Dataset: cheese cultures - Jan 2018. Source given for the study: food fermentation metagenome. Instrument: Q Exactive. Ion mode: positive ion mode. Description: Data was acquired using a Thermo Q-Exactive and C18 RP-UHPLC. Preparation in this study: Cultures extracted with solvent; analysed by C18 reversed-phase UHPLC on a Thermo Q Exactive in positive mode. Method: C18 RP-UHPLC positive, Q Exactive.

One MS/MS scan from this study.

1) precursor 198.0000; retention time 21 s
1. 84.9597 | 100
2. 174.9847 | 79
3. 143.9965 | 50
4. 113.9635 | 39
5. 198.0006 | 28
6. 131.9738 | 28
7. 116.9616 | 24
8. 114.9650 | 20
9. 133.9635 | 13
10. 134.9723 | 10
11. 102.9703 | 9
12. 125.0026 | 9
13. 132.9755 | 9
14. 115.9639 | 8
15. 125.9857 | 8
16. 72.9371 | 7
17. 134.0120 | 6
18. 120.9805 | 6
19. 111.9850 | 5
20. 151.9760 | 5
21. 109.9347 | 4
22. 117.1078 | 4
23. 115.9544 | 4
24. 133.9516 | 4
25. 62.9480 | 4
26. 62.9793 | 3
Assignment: Reads as inorganic or metal-containing ion.
